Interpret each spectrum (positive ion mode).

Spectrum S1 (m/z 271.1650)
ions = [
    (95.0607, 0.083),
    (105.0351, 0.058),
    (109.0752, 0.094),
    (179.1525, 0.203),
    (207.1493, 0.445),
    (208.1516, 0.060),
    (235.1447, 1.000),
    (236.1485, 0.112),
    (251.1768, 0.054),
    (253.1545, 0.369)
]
Tentative composition C13H23N2O4+. A better scan would help confirm this. Confidence 0.71. It comes off at 94 s.
Peaks:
- m/z 95.0607 C5H7N2+
- m/z 105.0351 C7H5O+
- m/z 109.0752 C6H9N2+
- m/z 179.1525 C11H19N2+ loss of C2H4O4
- m/z 207.1493 C12H19N2O+ loss of CH2O2 + H2O
- m/z 235.1447 C13H19N2O2+ loss of 2 H2O
- m/z 253.1545 C13H21N2O3+ loss of H2O

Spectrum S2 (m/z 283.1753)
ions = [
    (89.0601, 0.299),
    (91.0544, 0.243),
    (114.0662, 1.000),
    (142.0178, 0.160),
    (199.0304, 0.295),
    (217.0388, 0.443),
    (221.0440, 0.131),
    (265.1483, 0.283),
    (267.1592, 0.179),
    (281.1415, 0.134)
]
Tentative composition C12H27O7+. This ion alone may not settle the call. It comes off at 118 s.

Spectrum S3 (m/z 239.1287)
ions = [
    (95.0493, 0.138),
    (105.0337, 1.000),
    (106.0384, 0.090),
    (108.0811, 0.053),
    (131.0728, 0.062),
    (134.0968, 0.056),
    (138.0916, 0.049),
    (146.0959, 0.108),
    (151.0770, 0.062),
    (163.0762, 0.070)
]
Ranked ion formulas (unconfirmed): C14H15N4+, score 0.37. It comes off at 97 s.

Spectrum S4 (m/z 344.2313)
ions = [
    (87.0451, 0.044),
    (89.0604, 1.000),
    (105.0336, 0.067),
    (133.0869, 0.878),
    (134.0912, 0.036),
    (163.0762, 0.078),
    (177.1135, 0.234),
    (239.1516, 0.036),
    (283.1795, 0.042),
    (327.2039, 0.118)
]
Tentatively heptaethylene glycol, OCCOCCOCCOCCOCCOCCOCCO (C14H30O8, [M+NH4]+). A better scan would help confirm this. Confidence 0.69. It comes off at 154 s.
Peaks:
- m/z 87.0451 C4H7O2+
- m/z 89.0604 C4H9O2+
- m/z 105.0336 C7H5O+
- m/z 133.0869 C6H13O3+
- m/z 163.0762 C10H11O2+
- m/z 177.1135 C8H17O4+
- m/z 327.2039 C14H31O8+ loss of NH3
Chance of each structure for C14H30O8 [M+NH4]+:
- heptaethylene glycol, OCCOCCOCCOCCOCCOCCOCCO 0.69
- not listed 0.31

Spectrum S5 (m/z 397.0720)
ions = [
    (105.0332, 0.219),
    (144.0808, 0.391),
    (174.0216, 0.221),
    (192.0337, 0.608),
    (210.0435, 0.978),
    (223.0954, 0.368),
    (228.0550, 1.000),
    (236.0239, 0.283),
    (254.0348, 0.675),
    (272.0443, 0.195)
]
Ranked ion formulas (unconfirmed): C16H17N2O8S+, score 0.10. It comes off at 96 s.

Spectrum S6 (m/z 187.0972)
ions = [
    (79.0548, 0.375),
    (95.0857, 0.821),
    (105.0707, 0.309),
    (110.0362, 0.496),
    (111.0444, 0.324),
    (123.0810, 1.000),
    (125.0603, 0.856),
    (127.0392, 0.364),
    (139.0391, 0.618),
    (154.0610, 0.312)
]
Likely formula C9H14O4 ([M+H]+, ion C9H15O4+). Confidence 0.79. It comes off at 140 s.
Peaks:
- m/z 79.0548 C6H7+
- m/z 95.0857 C7H11+ loss of C2H4O4
- m/z 105.0707 C8H9+ loss of CH6O4
- m/z 111.0444 C6H7O2+ loss of C3H8O2
- m/z 123.0810 C8H11O+ loss of CH2O2 + H2O
- m/z 125.0603 C7H9O2+ loss of C2H6O2
- m/z 127.0392 C6H7O3+ loss of C3H8O
- m/z 139.0391 C7H7O3+ loss of C2H8O

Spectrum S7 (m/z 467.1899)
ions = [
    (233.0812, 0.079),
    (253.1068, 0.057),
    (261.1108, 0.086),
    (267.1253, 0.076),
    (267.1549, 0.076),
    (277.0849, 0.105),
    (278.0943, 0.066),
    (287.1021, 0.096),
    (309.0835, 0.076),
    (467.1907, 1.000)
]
Not annotated. It comes off at 116 s.

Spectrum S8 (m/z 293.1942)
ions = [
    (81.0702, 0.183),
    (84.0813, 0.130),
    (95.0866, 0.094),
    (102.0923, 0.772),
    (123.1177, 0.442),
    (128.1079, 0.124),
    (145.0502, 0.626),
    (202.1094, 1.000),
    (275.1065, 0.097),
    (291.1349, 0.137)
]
Low-mass fragments fit 123.1177 C9H15+, 95.0866 C7H11+, 84.0813 C5H10N+. It comes off at 160 s.

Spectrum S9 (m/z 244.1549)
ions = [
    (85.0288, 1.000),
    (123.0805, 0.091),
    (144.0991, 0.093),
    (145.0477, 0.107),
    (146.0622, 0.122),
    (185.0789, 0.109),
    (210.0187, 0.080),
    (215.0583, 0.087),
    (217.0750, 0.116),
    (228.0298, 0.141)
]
Tentative composition C12H22NO4+. Confidence 0.77. It comes off at 81 s.
Peaks:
- m/z 85.0288 C4H5O2+
- m/z 123.0805 C8H11O+
- m/z 185.0789 C9H13O4+ loss of C3H9N

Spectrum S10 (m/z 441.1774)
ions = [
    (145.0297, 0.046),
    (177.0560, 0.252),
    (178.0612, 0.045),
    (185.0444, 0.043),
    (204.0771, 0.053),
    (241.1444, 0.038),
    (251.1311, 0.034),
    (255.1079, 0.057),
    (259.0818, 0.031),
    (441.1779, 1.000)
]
Ranked ion formulas (unconfirmed): C22H25N4O6+, score 0.17. It comes off at 155 s.

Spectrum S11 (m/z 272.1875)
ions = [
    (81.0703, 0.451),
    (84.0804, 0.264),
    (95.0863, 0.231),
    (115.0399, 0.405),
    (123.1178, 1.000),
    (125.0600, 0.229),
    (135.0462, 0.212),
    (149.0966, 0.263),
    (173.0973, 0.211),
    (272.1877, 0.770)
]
Likely inorganic or metal-containing ion. A better scan would help confirm this. Confidence 0.61. It comes off at 150 s.

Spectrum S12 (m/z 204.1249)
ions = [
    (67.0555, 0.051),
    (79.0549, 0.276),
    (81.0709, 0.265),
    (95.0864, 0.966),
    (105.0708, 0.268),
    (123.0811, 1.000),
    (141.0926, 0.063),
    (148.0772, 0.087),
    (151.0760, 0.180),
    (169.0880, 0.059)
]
Likely formula C9H14O4 ([M+NH4]+, ion C9H18NO4+). A better scan would help confirm this. Confidence 0.91. It comes off at 158 s.
Peaks:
- m/z 67.0555 C5H7+
- m/z 79.0549 C6H7+
- m/z 81.0709 C6H9+
- m/z 95.0864 C7H11+
- m/z 105.0708 C8H9+ loss of CH9NO4
- m/z 123.0811 C8H11O+ loss of CH7NO3
- m/z 141.0926 C8H13O2+ loss of CH5NO2
- m/z 151.0760 C9H11O2+ loss of 2 H2O + NH3
- m/z 169.0880 C9H13O3+ loss of H2O + NH3

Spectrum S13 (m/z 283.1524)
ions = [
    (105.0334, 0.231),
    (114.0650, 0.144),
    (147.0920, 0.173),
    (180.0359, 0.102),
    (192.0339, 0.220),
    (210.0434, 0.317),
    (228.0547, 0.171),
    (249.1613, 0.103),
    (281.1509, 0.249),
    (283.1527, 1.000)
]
No annotation. It comes off at 86 s.

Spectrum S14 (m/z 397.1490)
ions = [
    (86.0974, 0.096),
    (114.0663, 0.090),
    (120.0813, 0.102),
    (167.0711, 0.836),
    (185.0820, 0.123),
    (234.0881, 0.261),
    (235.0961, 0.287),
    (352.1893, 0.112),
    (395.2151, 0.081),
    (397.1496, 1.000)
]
Precursor loses C6H10O5 to 235.0961. Low-mass fragments fit 86.0974 C5H12N+. It comes off at 147 s.

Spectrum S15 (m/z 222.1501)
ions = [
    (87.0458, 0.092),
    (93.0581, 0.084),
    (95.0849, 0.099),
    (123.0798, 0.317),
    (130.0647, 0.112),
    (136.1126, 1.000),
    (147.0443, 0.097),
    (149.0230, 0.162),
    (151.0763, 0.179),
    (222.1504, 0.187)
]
Tentative composition C13H20NO2+. Confidence 0.65. It comes off at 139 s.
Peaks:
- m/z 87.0458 C4H7O2+
- m/z 95.0849 C7H11+
- m/z 123.0798 C8H11O+ loss of C5H9NO
- m/z 136.1126 C9H14N+ loss of C4H6O2
- m/z 151.0763 C9H11O2+ loss of C4H9N
- m/z 222.1504 C13H20NO2+ (precursor)

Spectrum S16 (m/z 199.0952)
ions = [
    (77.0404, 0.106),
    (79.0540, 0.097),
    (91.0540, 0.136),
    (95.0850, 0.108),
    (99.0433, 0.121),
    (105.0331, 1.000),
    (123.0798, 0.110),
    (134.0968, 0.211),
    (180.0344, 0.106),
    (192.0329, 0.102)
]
Tentative composition C10H15O4+. Confidence 0.66. It comes off at 90 s.
Peaks:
- m/z 77.0404 C6H5+
- m/z 79.0540 C6H7+
- m/z 91.0540 C7H7+
- m/z 95.0850 C7H11+
- m/z 99.0433 C5H7O2+
- m/z 105.0331 C7H5O+ loss of C3H10O3
- m/z 123.0798 C8H11O+ loss of C2H4O3

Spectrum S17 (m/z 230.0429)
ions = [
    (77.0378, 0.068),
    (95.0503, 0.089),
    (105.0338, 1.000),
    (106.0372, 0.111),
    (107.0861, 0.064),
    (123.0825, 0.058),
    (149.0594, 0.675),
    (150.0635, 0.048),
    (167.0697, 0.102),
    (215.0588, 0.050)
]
Tentative composition C10H9NNaO4+. This ion alone may not settle the call. Confidence 0.87. It comes off at 97 s.
Peaks:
- m/z 95.0503 C6H7O+
- m/z 105.0338 C7H5O+
- m/z 149.0594 C9H9O2+ loss of CNNaO2

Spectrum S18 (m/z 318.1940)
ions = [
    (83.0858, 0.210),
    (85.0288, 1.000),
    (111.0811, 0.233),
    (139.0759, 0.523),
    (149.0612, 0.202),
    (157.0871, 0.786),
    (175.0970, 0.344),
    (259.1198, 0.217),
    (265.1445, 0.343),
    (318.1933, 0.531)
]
Tentatively the lipid CAR 8:1;O2 (C15H27NO6, [M+H]+). Confidence 0.52. It comes off at 153 s.
Peaks:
- m/z 83.0858 C6H11+
- m/z 85.0288 C4H5O2+
- m/z 111.0811 C7H11O+
- m/z 139.0759 C8H11O2+
- m/z 149.0612 C9H9O2+
- m/z 157.0871 C8H13O3+
- m/z 175.0970 C8H15O4+
- m/z 259.1198 C12H19O6+ loss of C3H9N
- m/z 265.1445 C15H21O4+ loss of 2 H2O + NH3
- m/z 318.1933 C15H28NO6+ (precursor)

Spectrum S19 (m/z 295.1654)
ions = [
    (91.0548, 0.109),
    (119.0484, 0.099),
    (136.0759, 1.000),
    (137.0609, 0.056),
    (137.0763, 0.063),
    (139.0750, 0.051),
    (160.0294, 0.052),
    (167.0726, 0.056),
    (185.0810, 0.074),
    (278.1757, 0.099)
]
[M+H]+ of C15H22N2O4; probably H-Tyr-Leu-OH, CC(C)CC(NC(=O)C(N)Cc1ccc(O)cc1)C(=O)O or a near isomer. Likely class: Carboxylic acids and derivatives. Confidence 0.75. It comes off at 129 s.
Peaks:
- m/z 91.0548 C7H7+
- m/z 119.0484 C8H7O+
- m/z 136.0759 C8H10NO+
- m/z 137.0609 C8H9O2+
- m/z 139.0750 C8H11O2+
- m/z 185.0810 C9H13O4+
Chance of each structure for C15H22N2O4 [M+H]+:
- H-Tyr-Leu-OH, CC(C)CC(NC(=O)C(N)Cc1ccc(O)cc1)C(=O)O 0.06
- H-Leu-Tyr-OH, CC(C)CC(N)C(=O)NC(Cc1ccc(O)cc1)C(=O)O 0.05
- H-Tyr-Ile-OH, CCC(C)C(NC(=O)C(N)Cc1ccc(O)cc1)C(=O)O 0.05
- not listed 0.84

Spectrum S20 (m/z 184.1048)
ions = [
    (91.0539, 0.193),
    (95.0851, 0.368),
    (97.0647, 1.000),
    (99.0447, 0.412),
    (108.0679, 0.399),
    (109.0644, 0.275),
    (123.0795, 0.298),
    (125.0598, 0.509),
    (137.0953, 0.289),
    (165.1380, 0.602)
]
No confident match or formula. It comes off at 104 s.

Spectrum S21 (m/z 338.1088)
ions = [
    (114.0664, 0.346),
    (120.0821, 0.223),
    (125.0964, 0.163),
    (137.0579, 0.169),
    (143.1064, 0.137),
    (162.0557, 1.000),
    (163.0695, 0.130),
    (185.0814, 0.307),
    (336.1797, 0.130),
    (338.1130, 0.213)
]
No confident match or formula. It comes off at 131 s.

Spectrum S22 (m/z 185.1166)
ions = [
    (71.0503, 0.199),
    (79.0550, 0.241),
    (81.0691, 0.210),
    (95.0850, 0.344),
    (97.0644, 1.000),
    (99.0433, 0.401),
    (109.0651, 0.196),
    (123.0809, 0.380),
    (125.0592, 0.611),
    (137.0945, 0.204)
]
Tentative composition C10H17O3+. Confidence 0.53. It comes off at 90 s.
Peaks:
- m/z 71.0503 C4H7O+
- m/z 79.0550 C6H7+
- m/z 81.0691 C6H9+
- m/z 95.0850 C7H11+ loss of C3H6O3
- m/z 97.0644 C6H9O+ loss of C4H8O2
- m/z 99.0433 C5H7O2+ loss of C5H10O
- m/z 109.0651 C7H9O+ loss of C3H8O2
- m/z 123.0809 C8H11O+ loss of C2H6O2
- m/z 125.0592 C7H9O2+ loss of C3H8O
- m/z 137.0945 C9H13O+ loss of CH4O2

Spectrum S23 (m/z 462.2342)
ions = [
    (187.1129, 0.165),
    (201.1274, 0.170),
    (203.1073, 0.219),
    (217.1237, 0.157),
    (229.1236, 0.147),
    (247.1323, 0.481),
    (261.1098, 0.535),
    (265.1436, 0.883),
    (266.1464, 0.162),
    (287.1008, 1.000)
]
Tentative composition C21H36NO10+. Confidence 0.80. It comes off at 99 s.
Peaks:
- m/z 187.1129 C13H15O+
- m/z 201.1274 C14H17O+
- m/z 203.1073 C13H15O2+
- m/z 217.1237 C14H17O2+
- m/z 229.1236 C15H17O2+
- m/z 247.1323 C15H19O3+
- m/z 265.1436 C15H21O4+

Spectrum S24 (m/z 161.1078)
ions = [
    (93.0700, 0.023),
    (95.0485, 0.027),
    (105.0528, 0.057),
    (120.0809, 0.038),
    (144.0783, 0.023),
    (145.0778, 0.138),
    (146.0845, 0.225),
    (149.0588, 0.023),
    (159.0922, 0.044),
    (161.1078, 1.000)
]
Likely formula C10H12N2 ([M+H]+, ion C10H13N2+). A better scan would help confirm this. Confidence 0.93. It comes off at 132 s.
Peaks:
- m/z 93.0700 C7H9+ loss of C3H4N2
- m/z 120.0809 C8H10N+ loss of C2H3N
- m/z 145.0778 C9H9N2+ loss of CH4
- m/z 161.1078 C10H13N2+ (precursor)
Chance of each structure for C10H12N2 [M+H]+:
- 2,5,6-Trimethylbenzimidazole, Cc1nc2cc(C)c(C)cc2[nH]1 0.23
- not listed 0.77

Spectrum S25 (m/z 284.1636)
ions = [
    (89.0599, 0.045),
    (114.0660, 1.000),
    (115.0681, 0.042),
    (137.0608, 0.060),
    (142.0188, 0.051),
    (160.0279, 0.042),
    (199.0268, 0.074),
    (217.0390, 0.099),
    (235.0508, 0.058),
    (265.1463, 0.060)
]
Ranked ion formulas (unconfirmed): C18H22NO2+, score 0.80. The first would be C18H21NO2 as [M+H]+. It comes off at 125 s.

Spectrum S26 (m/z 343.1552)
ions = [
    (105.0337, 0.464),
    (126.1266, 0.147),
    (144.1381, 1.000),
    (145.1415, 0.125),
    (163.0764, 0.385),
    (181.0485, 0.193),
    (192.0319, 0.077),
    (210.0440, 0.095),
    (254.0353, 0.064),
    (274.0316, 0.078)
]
Tentative composition C20H23O5+. Some main peaks are unassigned, so the spectrum may be mixed. It comes off at 96 s.

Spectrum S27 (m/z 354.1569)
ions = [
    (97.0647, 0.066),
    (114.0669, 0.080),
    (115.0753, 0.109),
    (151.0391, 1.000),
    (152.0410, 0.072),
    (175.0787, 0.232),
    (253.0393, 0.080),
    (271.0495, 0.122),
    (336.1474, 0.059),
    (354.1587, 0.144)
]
Tentative composition C14H28NO7S+. A better scan would help confirm this. Confidence 0.71. It comes off at 126 s.
Peaks:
- m/z 97.0647 C6H9O+
- m/z 115.0753 C6H11O2+
- m/z 151.0391 C8H7O3+
- m/z 175.0787 C8H15O2S+
- m/z 253.0393 C8H13O7S+
- m/z 336.1474 C14H26NO6S+ loss of H2O
- m/z 354.1587 C14H28NO7S+ (precursor)

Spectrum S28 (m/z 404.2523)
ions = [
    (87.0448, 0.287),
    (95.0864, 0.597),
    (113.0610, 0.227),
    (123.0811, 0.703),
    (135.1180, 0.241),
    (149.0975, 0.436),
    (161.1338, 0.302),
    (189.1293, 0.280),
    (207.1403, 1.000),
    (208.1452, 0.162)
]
Low-mass fragments fit 135.1180 C10H15+, 95.0864 C7H11+, 87.0448 C4H7O2+. It comes off at 162 s.

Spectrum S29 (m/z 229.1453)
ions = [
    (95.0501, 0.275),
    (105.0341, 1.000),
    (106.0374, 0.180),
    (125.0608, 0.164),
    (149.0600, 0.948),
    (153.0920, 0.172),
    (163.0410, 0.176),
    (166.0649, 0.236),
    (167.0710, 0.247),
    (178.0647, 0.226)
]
Tentative composition C12H21O4+. This ion alone may not settle the call. Confidence 0.57. It comes off at 151 s.
Peaks:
- m/z 95.0501 C6H7O+
- m/z 105.0341 C7H5O+
- m/z 125.0608 C7H9O2+
- m/z 149.0600 C9H9O2+ loss of C3H12O2
- m/z 153.0920 C9H13O2+ loss of C3H8O2
- m/z 167.0710 C9H11O3+ loss of C3H10O

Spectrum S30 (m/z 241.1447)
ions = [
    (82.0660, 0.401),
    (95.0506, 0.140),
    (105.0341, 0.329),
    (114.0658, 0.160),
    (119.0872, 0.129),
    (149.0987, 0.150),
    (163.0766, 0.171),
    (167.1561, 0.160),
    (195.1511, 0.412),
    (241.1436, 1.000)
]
Low-mass fragments fit 167.1561 C10H19N2+, 82.0660 C5H8N+. It comes off at 157 s.

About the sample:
Organism or sample type: Homo sapiens
Mass spectrometer: impact
Preparation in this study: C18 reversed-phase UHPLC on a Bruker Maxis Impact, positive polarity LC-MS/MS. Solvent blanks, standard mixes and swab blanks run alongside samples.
Sample metadata: method: C18 RP-UHPLC, positive mode, Bruker Maxis Impact; material: Stool
Project: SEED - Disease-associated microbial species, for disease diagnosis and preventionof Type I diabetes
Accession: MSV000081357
